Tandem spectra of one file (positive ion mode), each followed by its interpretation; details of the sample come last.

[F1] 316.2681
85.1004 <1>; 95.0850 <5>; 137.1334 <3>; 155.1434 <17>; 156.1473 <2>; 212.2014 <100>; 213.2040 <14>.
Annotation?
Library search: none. No formula scored well. Small ions: 155.1434 C10H19O+, 95.0850 C7H11+. It comes off at 4.1 min.

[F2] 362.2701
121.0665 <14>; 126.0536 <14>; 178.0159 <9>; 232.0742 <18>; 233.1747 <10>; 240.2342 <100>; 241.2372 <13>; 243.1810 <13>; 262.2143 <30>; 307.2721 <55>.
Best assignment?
Ion formula C22H36NO3+; adduct and structure open. This scan alone may not settle the call. It comes off at 4.7 min.

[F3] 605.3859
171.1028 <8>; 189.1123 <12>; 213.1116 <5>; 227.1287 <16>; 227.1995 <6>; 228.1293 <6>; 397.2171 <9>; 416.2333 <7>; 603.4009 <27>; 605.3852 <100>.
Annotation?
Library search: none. No formula scored well. It comes off at 5.9 min.

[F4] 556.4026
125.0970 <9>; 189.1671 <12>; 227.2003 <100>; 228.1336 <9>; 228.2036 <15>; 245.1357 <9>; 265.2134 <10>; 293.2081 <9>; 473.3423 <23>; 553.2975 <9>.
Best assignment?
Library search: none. No formula scored well. Small ions: 125.0970 C8H13O+. It comes off at 5.9 min.

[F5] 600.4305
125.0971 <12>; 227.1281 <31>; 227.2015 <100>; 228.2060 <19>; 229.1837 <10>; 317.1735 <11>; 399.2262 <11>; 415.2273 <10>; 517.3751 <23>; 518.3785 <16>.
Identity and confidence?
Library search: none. No formula scored well. Small ions: 125.0971 C8H13O+. It comes off at 5.9 min.

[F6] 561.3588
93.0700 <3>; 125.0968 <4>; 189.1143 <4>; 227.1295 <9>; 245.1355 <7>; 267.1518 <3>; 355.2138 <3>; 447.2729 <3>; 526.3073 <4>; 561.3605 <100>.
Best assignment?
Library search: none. No formula scored well. Small ions: 125.0968 C8H13O+, 93.0700 C7H9+. It comes off at 6.0 min.

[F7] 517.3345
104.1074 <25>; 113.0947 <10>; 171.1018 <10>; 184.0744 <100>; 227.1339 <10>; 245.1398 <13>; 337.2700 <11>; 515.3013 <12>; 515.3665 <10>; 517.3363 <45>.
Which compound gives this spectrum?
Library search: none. No formula scored well. Precursor loses C6H12O6 to 337.2700. Small ions: 104.1074 C5H14NO+. Often a marker: 104.1074 (choline); isomers are possible. It comes off at 6.0 min.

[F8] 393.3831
93.0712 <9>; 95.0889 <7>; 117.0100 <6>; 121.1008 <7> C9H13+; 135.1093 <6>; 175.0313 <6>; 175.1548 <5>; 320.2957 <100> C21H38NO+ (C4H11N lost); 321.2992 <32>; 322.3094 <11> C21H40NO+ (C4H9N lost).
Which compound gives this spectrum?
Best ion formula, uncertain: C25H49N2O+. It comes off at 6.1 min.
Structure candidates, most likely first: N-[3-(butylamino)propyl]octadeca-9,12-dienamide, CCCCCC=CCC=CCCCCCCCC(=O)NCCCNCCCC as [M+H]+: 0.06 | CCCCCC=CCC=CCCCCCCCC(=O)NCCC[N+](C)(C)CC as [M]+: 0.06 | other: 0.88

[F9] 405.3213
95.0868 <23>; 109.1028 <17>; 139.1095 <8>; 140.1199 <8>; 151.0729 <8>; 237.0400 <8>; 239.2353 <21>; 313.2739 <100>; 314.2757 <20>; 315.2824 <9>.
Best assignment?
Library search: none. Tentative formulas, best first: C22H45O6+ (26% of fragment height). It comes off at 6.8 min.

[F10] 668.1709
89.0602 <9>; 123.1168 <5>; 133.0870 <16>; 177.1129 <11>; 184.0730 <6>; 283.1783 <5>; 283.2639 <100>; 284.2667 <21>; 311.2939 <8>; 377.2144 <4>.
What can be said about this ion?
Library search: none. No formula scored well. Small ions: 89.0602 C4H9O2+. It comes off at 6.9 min.

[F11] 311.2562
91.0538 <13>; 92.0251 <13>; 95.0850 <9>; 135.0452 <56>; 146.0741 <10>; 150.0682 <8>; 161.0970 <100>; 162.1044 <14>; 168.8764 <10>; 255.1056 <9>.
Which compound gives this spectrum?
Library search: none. No formula scored well. Small ions: 95.0850 C7H11+, 91.0538 C7H7+. It comes off at 7.0 min.

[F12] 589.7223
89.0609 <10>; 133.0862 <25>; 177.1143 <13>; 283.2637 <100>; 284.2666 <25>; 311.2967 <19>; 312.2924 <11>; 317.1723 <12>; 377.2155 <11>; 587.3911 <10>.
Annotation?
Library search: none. No formula scored well. It comes off at 7.1 min.

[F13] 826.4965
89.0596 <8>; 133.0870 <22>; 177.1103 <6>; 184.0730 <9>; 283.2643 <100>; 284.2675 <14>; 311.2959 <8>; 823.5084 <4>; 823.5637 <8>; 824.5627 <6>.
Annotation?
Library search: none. No formula scored well. Small ions: 89.0596 C4H9O2+. It comes off at 7.1 min.

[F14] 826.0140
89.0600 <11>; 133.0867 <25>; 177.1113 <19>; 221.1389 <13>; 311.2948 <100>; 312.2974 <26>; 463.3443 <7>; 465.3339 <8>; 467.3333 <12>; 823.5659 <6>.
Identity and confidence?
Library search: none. No formula scored well. Small ions: 89.0600 C4H9O2+. It comes off at 7.2 min.

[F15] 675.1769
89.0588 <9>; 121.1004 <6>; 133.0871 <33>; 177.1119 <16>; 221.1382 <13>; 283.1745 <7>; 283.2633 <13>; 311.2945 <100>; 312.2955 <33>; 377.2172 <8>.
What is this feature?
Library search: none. No formula scored well. Small ions: 89.0588 C4H9O2+. It comes off at 7.4 min.

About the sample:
Sample origin: Homo sapiens
Mass spectrometer: maXis
Study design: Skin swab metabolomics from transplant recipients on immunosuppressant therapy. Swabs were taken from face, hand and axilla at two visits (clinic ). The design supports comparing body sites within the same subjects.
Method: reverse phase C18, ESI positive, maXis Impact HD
Extract: methanol 100%
Time: clinic visit
Material: hand skin swab
Clinical group: transplant recipients, chronic illness
Side: Left
Treatment: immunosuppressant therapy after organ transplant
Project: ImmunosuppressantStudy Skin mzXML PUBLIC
